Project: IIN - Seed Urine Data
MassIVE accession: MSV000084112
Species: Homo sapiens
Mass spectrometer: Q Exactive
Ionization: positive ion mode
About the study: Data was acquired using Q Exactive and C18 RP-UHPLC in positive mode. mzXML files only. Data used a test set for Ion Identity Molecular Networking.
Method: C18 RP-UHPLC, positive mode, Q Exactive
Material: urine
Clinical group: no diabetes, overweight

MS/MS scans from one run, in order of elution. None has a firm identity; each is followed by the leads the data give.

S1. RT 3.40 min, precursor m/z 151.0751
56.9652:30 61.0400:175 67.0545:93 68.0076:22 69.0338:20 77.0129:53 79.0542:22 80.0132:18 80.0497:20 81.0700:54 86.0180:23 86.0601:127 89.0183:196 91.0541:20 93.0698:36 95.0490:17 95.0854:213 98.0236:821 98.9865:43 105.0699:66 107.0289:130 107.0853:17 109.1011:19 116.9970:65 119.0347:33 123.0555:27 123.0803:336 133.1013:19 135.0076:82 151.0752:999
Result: Ion formula C9H11O2+; adduct and structure open.

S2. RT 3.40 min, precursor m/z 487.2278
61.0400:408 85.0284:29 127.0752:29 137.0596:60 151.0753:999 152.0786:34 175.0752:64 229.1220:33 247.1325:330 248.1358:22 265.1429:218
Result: Ion formula probably C22H35N2O10+. This ion alone may not settle the call. (p = 0.67).
Fragment ions: m/z 137.0596 C8H9O2+; m/z 151.0753 C9H11O2+; m/z 175.0752 C11H11O2+; m/z 247.1325 C15H19O3+; m/z 265.1429 C15H21O4+

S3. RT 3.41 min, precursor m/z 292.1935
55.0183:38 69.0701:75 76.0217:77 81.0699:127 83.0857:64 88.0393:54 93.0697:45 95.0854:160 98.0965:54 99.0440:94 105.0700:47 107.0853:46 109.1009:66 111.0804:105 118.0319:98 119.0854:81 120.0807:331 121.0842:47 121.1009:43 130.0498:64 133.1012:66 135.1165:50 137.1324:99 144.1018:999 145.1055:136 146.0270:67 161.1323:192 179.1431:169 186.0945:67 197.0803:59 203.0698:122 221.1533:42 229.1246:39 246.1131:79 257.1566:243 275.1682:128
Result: Neutral losses: NH3 to 275.1682, H2O + NH3 to 257.1566. Tentative formulas, best first: C14H30NO3S+, score 0.82. If right, neutral C14H29NO3S, [M+H]+. Under C14H30NO3S+: main product ions: 275.1682 C14H27O3S+, 257.1566 C14H25O2S+, 179.1431 C12H19O+, 161.1323 C12H17+, 146.0270 C5H8NO2S+, 144.1018 C7H14NO2+, 137.1324 C10H17+, 135.1165 C10H15+, 133.1012 C10H13+, 130.0498 C5H8NO3+, 121.1009 C9H13+, 120.0807 C8H10N+, 119.0854 C9H11+, 118.0319 C4H8NOS+, 111.0804 C7H11O+, 109.1009 C8H13+, 107.0853 C8H11+, 105.0700 C8H9+, 99.0440 C5H7O2+, 98.0965 C6H12N+, 95.0854 C7H11+, 93.0697 C7H9+, 88.0393 C3H6NO2+, 83.0857 C6H11+, 81.0699 C6H9+, 76.0217 C2H6NS+, 69.0701 C5H9+. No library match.

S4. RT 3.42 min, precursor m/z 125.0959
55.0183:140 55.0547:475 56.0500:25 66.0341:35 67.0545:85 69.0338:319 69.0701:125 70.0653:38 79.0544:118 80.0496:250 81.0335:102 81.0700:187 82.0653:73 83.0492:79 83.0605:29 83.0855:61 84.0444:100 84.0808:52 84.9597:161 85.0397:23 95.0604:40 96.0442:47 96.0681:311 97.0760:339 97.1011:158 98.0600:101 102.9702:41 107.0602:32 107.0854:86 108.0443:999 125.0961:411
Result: Ion formula C8H13O+; adduct and structure open.

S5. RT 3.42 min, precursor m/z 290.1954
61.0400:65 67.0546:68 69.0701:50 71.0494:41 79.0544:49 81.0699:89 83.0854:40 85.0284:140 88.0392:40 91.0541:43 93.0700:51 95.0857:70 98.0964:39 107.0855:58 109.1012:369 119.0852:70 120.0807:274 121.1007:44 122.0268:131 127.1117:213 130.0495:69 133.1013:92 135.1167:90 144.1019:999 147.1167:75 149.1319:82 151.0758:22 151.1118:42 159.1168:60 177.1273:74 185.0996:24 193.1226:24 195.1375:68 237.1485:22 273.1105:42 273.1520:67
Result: Ion formula probably C14H28NO5+. This scan alone may not settle the call. (p = 0.81).
Fragment ions: m/z 67.0546 C5H7+; m/z 69.0701 C5H9+; m/z 71.0494 C4H7O+; m/z 79.0544 C6H7+; m/z 81.0699 C6H9+; m/z 83.0854 C6H11+; m/z 85.0284 C4H5O2+; m/z 91.0541 C7H7+; m/z 93.0700 C7H9+; m/z 95.0857 C7H11+; m/z 107.0855 C8H11+; m/z 109.1012 C8H13+; m/z 119.0852 C9H11+; m/z 121.1007 C9H13+; m/z 127.1117 C8H15O+; m/z 133.1013 C10H13+; m/z 135.1167 C10H15+; m/z 147.1167 C11H15+; m/z 149.1319 C11H17+; m/z 151.1118 C10H15O+; m/z 159.1168 C12H15+; m/z 177.1273 C12H17O+; m/z 195.1375 C12H19O2+

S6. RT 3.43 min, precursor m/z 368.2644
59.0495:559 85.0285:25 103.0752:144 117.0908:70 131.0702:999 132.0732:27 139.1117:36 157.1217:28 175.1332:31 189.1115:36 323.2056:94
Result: Small ions: 131.0702 C6H11O3+, 103.0752 C5H11O2+, 59.0495 C3H7O+. Tentative formulas, best first: C17H38NO7+, score 0.45. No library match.

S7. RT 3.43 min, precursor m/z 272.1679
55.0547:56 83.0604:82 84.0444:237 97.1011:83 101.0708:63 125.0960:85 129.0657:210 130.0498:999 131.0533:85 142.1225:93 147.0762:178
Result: C13H23N2O4+; most likely C13H22N2O4 as [M+H]+. No structure assigned. What was isolated is the M+1 isotope of that ion. (p = 0.92)

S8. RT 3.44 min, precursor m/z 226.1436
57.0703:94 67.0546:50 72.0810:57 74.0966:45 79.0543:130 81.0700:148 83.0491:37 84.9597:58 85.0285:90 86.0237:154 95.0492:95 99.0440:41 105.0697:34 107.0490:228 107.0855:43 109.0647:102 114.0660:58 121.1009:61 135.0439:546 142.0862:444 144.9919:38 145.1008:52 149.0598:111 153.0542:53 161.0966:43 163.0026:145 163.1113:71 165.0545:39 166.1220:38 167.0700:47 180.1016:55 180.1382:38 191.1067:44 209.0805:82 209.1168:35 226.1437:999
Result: Ion formula C12H20NO3+; adduct and structure open. (p = 0.99).
Fragment ions: m/z 57.0703 C4H9+; m/z 67.0546 C5H7+; m/z 72.0810 C4H10N+; m/z 74.0966 C4H12N+; m/z 79.0543 C6H7+; m/z 81.0700 C6H9+; m/z 83.0491 C5H7O+; m/z 85.0285 C4H5O2+; m/z 86.0237 C3H4NO2+; m/z 95.0492 C6H7O+; m/z 99.0440 C5H7O2+; m/z 105.0697 C8H9+; m/z 107.0490 C7H7O+; m/z 107.0855 C8H11+; m/z 109.0647 C7H9O+; m/z 121.1009 C9H13+; m/z 142.0862 C7H12NO2+; m/z 145.1008 C11H13+; m/z 149.0598 C9H9O2+; m/z 153.0542 C8H9O3+; m/z 161.0966 C11H13O+; m/z 163.1113 C11H15O+; m/z 166.1220 C10H16NO+; m/z 167.0700 C9H11O3+; m/z 180.1016 C10H14NO2+; m/z 180.1382 C11H18NO+; m/z 191.1067 C12H15O2+; m/z 209.1168 C12H17O3+; m/z 226.1437 precursor

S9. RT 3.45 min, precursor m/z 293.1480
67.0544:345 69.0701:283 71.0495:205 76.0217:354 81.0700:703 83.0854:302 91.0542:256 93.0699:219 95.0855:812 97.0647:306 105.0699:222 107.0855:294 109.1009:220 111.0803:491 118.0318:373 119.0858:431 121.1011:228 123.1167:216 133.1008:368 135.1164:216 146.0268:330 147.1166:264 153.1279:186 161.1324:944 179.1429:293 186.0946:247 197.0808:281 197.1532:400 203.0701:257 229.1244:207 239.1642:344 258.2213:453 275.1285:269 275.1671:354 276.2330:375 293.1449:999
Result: Small ions: 161.1324 C12H17+, 153.1279 C10H17O+, 147.1166 C11H15+, 135.1164 C10H15+, 133.1008 C10H13+, 123.1167 C9H15+, 121.1011 C9H13+, 119.0858 C9H11+, 111.0803 C7H11O+, 109.1009 C8H13+, 107.0855 C8H11+, 105.0699 C8H9+, 97.0647 C6H9O+, 95.0855 C7H11+, 93.0699 C7H9+, 91.0542 C7H7+, 83.0854 C6H11+, 81.0700 C6H9+, 71.0495 C4H7O+, 69.0701 C5H9+, 67.0544 C5H7+. Possible markers: 91.0542 (benzyl or tropylium). Tentative formulas, best first: C15H21N2O4+, score 0.28. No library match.

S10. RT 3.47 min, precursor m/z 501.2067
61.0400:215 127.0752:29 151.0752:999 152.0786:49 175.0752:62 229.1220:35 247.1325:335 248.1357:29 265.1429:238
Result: Tentative formulas, best first: C22H33N2O11+, score 0.60. Under C22H33N2O11+: main product ions: 265.1429 C15H21O4+, 247.1325 C15H19O3+, 175.0752 C11H11O2+, 151.0752 C9H11O2+. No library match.

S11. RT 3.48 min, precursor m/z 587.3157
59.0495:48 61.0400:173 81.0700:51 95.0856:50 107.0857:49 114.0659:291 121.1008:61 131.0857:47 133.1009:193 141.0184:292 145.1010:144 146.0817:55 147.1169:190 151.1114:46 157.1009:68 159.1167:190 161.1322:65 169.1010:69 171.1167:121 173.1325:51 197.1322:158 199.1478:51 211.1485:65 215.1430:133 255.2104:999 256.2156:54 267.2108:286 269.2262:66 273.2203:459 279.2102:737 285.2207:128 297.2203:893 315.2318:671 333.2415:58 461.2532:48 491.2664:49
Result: Tentative formulas, best first: C40H43O4+, score 0.52. If right, neutral C40H42O4, [M+H]+. Under C40H43O4+: main product ions: 333.2415 C21H33O3+, 315.2318 C21H31O2+, 297.2203 C21H29O+, 285.2207 C20H29O+, 279.2102 C21H27+, 273.2203 C19H29O+, 269.2262 C20H29+, 267.2108 C20H27+, 255.2104 C19H27+, 215.1430 C15H19O+, 211.1485 C16H19+, 199.1478 C15H19+, 197.1322 C15H17+, 173.1325 C13H17+, 171.1167 C13H15+, 169.1010 C13H13+, 161.1322 C12H17+, 159.1167 C12H15+, 157.1009 C12H13+, 151.1114 C10H15O+, 147.1169 C11H15+, 145.1010 C11H13+, 141.0184 C6H5O4+, 133.1009 C10H13+, 131.0857 C10H11+, 121.1008 C9H13+, 107.0857 C8H11+, 95.0856 C7H11+, 81.0700 C6H9+, 59.0495 C3H7O+. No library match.

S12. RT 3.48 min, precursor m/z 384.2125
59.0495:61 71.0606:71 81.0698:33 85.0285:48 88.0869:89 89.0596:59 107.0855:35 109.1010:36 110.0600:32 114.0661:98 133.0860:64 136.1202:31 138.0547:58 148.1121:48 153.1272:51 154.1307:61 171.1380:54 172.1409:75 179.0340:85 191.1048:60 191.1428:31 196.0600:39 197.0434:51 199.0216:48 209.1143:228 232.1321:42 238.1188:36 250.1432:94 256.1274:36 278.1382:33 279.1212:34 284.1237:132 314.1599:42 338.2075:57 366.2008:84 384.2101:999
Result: Neutral losses: CH2O2 to 338.2075. Small ions: 171.1380 C10H19O2+, 148.1121 C10H14N+, 133.0860 C6H13O3+, 114.0661 C4H8N3O+, 110.0600 C6H8NO+, 109.1010 C8H13+, 107.0855 C8H11+, 89.0596 C4H9O2+, 88.0869 C3H10N3+, 85.0285 C4H5O2+, 81.0698 C6H9+, 71.0606 C3H7N2+, 59.0495 C3H7O+. Possible markers: 133.0860 (polyethylene glycol unit), 89.0596 (polyethylene glycol unit). No formula scored well. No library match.

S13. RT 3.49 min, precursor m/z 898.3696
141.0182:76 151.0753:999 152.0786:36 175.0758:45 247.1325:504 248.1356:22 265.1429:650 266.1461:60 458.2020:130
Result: C42H60NO20+; most likely C21H28O10 as [2M+NH4]+. No structure assigned. This ion alone may not settle the call. (p = 0.81).
Fragment ions: m/z 141.0182 C6H5O4+; m/z 151.0753 C9H11O2+; m/z 175.0758 C11H11O2+; m/z 247.1325 C15H19O3+; m/z 265.1429 C15H21O4+; m/z 458.2020 C21H32NO10+

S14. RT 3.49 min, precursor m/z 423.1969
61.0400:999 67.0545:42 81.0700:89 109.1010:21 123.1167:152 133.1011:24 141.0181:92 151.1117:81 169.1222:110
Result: Tentative formulas, best first: C17H31N2O10+, score 0.74. If right, neutral C17H30N2O10, [M+H]+. Under C17H31N2O10+: assigned ions: 169.1222 C10H17O2+, 151.1117 C10H15O+, 141.0181 C6H5O4+, 123.1167 C9H15+, 81.0700 C6H9+, 67.0545 C5H7+. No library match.

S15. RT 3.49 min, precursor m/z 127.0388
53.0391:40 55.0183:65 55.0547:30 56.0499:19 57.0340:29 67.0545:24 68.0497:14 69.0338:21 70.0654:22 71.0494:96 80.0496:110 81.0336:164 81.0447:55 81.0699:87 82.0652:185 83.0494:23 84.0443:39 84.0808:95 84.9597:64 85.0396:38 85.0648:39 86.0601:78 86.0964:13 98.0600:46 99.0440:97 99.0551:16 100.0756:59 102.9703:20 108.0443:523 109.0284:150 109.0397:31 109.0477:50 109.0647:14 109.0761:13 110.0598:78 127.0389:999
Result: Neutral losses: H2O to 109.0284, CO to 99.0440, CH2O2 to 81.0336. Small ions: 109.0284 C6H5O2+, 99.0440 C5H7O2+, 85.0396 C3H5N2O+, 81.0447 C4H5N2+, 81.0336 C5H5O+, 71.0494 C4H7O+, 57.0340 C3H5O+, 55.0547 C4H7+, 55.0183 C3H3O+, 53.0391 C4H5+. No formula scored well. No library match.
